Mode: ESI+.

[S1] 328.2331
(328.234,6%) precursor
(283.176,100%) C12H27O7+ loss of C2H7N
(239.149,5%) C10H23O6+ loss of C4H11NO
(195.123,4%) C8H19O5+
(177.113,27%) C8H17O4+
(133.086,73%) C6H13O3+
(107.071,3%)
(104.107,1%)
(93.874,1%)
(89.060,97%) C4H9O2+
(87.044,2%)
(61.943,1%)
(57.888,1%)
Call: [M+NH4]+ of C14H30O7; best candidate, uncertain: CCOCCOCCOCCOCCOCCOCCO. Confidence 0.63. Observed at 87 s.
Possible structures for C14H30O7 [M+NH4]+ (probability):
  CCOCCOCCOCCOCCOCCOCCO 63%
  not listed 37%

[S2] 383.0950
(383.094,100%) precursor
(365.162,4%)
(303.920,4%)
(221.079,14%) C10H14NaO4+
(220.071,8%) C10H13NaO4+•
(185.042,6%) C6H10NaO5+
Call: Best ion formula, uncertain: C15H20NaO10+. Confidence 0.72. Observed at 77 s.

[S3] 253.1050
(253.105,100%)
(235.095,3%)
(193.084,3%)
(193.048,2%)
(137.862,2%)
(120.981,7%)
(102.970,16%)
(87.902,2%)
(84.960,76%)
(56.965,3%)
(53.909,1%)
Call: Reads as inorganic or metal-containing ion. Confidence 0.80. Observed at 87 s.

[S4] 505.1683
(505.168,43%) precursor
(416.935,2%)
(350.015,2%)
(325.105,15%) C17H18NaO5+
(294.087,3%)
(203.053,100%) C6H12NaO6+
(137.060,16%) C8H9O2+
Call: [M+Na]+ of C23H30O11; a weak lead is Hovetrichoside A, COc1cc(C(CO)C(OC2OC(CO)C(O)C(O)C2O)c2ccc(O)c(OC)c2)ccc1O or something close to it. Confidence 0.61. Observed at 91 s.
Possible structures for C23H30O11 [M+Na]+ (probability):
  Hovetrichoside A, COc1cc(C(CO)C(OC2OC(CO)C(O)C(O)C2O)c2ccc(O)c(OC)c2)ccc1O 61%
  not listed 39%

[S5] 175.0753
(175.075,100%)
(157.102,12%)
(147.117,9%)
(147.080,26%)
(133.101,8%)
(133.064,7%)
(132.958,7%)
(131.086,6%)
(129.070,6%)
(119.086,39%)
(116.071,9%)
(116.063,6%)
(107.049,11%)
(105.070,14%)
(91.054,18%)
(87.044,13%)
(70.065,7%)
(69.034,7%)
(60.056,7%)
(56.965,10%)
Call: Mass differences fit CO to 147.080, C2H2O to 133.064, CO2 to 131.086, CH2O2 to 129.070. Low-mass fragments fit 131.086 C10H11+, 129.070 C10H9+, 119.086 C9H11+, 107.049 C7H7O+, 105.070 C8H9+, 91.054 C7H7+, 70.065 C4H8N+, 69.034 C4H5O+. Possible markers: 91.054 (benzyl or tropylium), 70.065 (proline immonium). No confident formula. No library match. Observed at 86 s.

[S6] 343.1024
(343.102,4%) precursor
(325.092,13%) C15H17O8+ loss of H2O
(199.060,5%) C9H11O5+
(181.050,100%) C9H9O4+
(171.066,3%)
(155.070,5%) C8H11O3+
(155.033,2%)
(140.057,1%)
(140.047,6%)
(127.038,2%)
(123.044,2%)
(109.028,6%) C6H5O2+
(99.044,3%)
(97.874,1%)
(97.029,2%)
(95.049,2%)
(85.029,4%) C4H5O2+
(81.034,8%) C5H5O+
(76.003,1%)
(69.034,4%)
Call: [M+H-H2O]+ of C15H20O10; a weak lead is COc1cc(C(=O)OCC2OC(O)C(O)C(O)C2O)cc(OC)c1O or something close to it. Confidence 0.59. Observed at 79 s.
Possible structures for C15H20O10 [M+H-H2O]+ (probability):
  COc1cc(C(=O)OCC2OC(O)C(O)C(O)C2O)cc(OC)c1O 59%
  Benzoic acid + 1O, 2MeO, O-Hex, COc1cc(C(=O)OC2OC(CO)C(O)C(O)C2O)cc(OC)c1O 5%
  not listed 36%

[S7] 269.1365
(269.136,100%) precursor
(251.126,10%) C12H20NaO4+ loss of H2O
(125.060,3%) C7H9O2+
(99.044,4%) C5H7O2+
Call: Best ion formula, uncertain: C12H22NaO5+. Confidence 0.79. Observed at 83 s.

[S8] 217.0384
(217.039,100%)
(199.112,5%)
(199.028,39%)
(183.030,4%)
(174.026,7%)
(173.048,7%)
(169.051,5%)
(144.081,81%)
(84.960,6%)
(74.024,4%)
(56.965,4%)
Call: Mass differences fit H2O to 199.028. No confident formula. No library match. Observed at 93 s.

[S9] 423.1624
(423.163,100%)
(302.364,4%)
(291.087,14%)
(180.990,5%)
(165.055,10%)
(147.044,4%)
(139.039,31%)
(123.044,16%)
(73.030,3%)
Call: Low-mass fragments fit 139.039 C7H7O3+, 123.044 C7H7O2+. No confident formula. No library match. Observed at 88 s.

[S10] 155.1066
(155.107,83%) precursor
(140.047,43%)
(137.096,21%) C9H13O+ loss of H2O
(137.060,4%)
(131.974,10%)
(127.039,85%)
(123.044,10%)
(113.964,20%)
(112.016,7%)
(111.080,6%) C7H11O+ loss of C2H4O
(111.044,7%) C6H7O2+ loss of C3H8
(109.101,17%) C8H13+ loss of CH2O2
(109.065,18%) C7H9O+ loss of C2H6O
(109.029,8%)
(99.044,100%) C5H7O2+ loss of C4H8
(97.065,78%) C6H9O+ loss of C3H6O
(95.086,36%) C7H11+ loss of C2H4O2
(95.049,27%) C6H7O+ loss of C3H8O
(93.070,15%) C7H9+ loss of C2H6O2
(85.065,12%) C5H9O+ loss of C4H6O
(81.070,9%) C6H9+ loss of C3H6O2
(81.034,4%) C5H5O+ loss of C4H10O
(79.055,5%) C6H7+ loss of C3H8O2
(72.937,8%)
(71.050,28%) C4H7O+ loss of C5H8O
(69.070,5%) C5H9+ loss of C4H6O2
(68.997,5%) C3HO2+ loss of C6H14
(67.055,10%) C5H7+ loss of C4H8O2
Call: C9H15O2+; most likely C9H14O2 as [M+H]+. No structure assigned. Confidence 0.86. Observed at 78 s.

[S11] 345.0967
(345.095,11%) precursor
(327.088,11%) C18H15O6+ loss of H2O
(313.107,33%)
(288.688,7%)
(193.050,100%) C10H9O4+
(191.070,28%) C11H11O3+
(181.050,8%) C9H9O4+
(177.055,12%) C10H9O3+
(165.055,29%) C9H9O3+
(163.040,11%) C9H7O3+
(147.044,18%) C9H7O2+
(137.060,7%) C8H9O2+
(131.050,7%) C9H7O+
(123.044,53%) C7H7O2+
(104.858,7%)
Call: Composition C18H17O7+; not identified further. This scan alone may not settle the call. Confidence 0.95. Observed at 94 s.

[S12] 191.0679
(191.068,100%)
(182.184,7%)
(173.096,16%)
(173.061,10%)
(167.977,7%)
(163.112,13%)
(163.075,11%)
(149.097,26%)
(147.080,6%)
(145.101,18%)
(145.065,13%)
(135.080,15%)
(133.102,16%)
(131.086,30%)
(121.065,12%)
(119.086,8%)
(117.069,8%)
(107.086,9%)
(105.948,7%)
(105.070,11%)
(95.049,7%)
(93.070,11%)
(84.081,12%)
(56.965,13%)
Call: Low-mass fragments fit 135.080 C9H11O+, 121.065 C8H9O+, 119.086 C9H11+, 107.086 C8H11+, 105.070 C8H9+, 95.049 C6H7O+, 93.070 C7H9+, 84.081 C5H10N+. Possible markers: 84.081 (lysine or pipecolate immonium). No confident formula. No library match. Observed at 79 s.

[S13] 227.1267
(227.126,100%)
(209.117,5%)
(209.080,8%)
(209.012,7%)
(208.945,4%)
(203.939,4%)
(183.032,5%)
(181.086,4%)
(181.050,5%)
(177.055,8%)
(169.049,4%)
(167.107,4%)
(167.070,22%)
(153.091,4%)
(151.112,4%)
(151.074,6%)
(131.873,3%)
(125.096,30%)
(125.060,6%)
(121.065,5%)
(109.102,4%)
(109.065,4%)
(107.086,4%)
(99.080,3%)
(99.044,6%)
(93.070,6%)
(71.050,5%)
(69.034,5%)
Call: Mass differences fit H2O to 209.117, C2H6O to 181.086. Low-mass fragments fit 151.112 C10H15O+, 125.096 C8H13O+, 125.060 C7H9O2+, 121.065 C8H9O+, 109.102 C8H13+, 109.065 C7H9O+, 107.086 C8H11+, 99.080 C6H11O+, 99.044 C5H7O2+, 93.070 C7H9+, 71.050 C4H7O+, 69.034 C4H5O+. No confident formula. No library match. Observed at 80 s.

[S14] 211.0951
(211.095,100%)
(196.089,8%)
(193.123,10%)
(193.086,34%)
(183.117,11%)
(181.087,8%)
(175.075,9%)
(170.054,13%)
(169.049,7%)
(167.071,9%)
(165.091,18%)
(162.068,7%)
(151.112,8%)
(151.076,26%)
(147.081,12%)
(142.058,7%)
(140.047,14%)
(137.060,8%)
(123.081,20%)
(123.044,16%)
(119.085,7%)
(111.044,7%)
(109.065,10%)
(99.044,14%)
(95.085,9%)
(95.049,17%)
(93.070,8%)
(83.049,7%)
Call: Best ion formula, uncertain: C9H16NaO4+. This scan alone may not settle the call. Observed at 87 s.

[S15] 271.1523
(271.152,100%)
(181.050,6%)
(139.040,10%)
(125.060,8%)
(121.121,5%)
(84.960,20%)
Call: Low-mass fragments fit 125.060 C7H9O2+. No confident formula. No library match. Observed at 73 s.

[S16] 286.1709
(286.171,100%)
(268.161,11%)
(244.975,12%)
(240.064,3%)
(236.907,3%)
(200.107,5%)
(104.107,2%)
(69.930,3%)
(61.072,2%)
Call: Mass differences fit H2O to 268.161. No confident formula. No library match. Observed at 81 s.

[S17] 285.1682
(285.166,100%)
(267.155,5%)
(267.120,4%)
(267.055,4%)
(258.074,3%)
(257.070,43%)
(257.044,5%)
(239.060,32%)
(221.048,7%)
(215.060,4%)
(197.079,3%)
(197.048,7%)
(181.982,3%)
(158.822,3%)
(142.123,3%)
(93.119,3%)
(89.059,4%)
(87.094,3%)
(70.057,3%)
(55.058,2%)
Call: Low-mass fragments fit 142.123 C8H16NO+, 89.059 C4H9O2+. No confident formula. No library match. Observed at 73 s.

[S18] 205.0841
(205.084,100%) precursor
(190.062,25%)
(188.071,11%)
(187.111,6%)
(177.092,8%)
(173.060,56%)
(163.113,16%)
(163.075,9%) C10H11O2+ loss of H3NaO
(161.096,7%)
(161.060,8%)
(159.117,8%)
(159.081,14%)
(147.081,9%) C10H11O+ loss of H3NaO2
(147.042,42%) C7H8NaO2+ loss of C3H6O
(146.060,5%)
(145.101,10%)
(145.065,68%) C10H9O+ loss of H5NaO2
(139.825,5%)
(121.065,8%) C8H9O+ loss of C2H5NaO2
(117.070,39%) C9H9+ loss of CH5NaO3
(115.054,9%) C9H7+ loss of CH7NaO3
(109.065,5%) C7H9O+ loss of C3H5NaO2
(107.086,5%) C8H11+ loss of C2H3NaO3
(97.029,5%) C5H5O2+
(88.005,5%)
(69.034,6%) C4H5O+
(65.016,4%)
(57.939,4%)
Call: Best ion formula, uncertain: C10H14NaO3+. Confidence 0.51. Observed at 73 s.
Possible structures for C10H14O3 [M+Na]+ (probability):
  2,2,6-trimethyl-7,7a-dihydro-3aH-1,3-benzodioxol-4-one, CC1=CC(=O)C2OC(C)(C)OC2C1 7%
  2,2,3a-trimethyl-4,7a-dihydro-1,3-benzodioxol-5-one, CC1(C)OC2C=CC(=O)CC2(C)O1 5%
  5-[(4S)-2,2-dimethyl-1,3-dioxolan-4-yl]penta-2,4-dienal, CC1(C)OCC(C=CC=CC=O)O1 4%
  2,2-dimethyl-4,4a,8,8a-tetrahydro-1,3-benzodioxin-5-one, CC1(C)OCC2C(=O)C=CCC2O1 4%
  not listed 80%

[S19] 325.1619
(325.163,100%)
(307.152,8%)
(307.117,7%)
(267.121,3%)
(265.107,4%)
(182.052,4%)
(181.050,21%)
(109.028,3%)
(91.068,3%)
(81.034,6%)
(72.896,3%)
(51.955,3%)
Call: Composition C15H26NaO6+; not identified further. This scan alone may not settle the call. Observed at 82 s.

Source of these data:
Organism: Homo sapiens
Instrument: Q Exactive
Treatment: bacteriophage therapy with antibiotics
Time: day 3
Extract: methanol-water (4:1)
Clinical group: Staphylococcus aureus device infection
Method: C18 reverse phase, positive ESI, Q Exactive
Material: saliva swab
Project: Bacteriophage
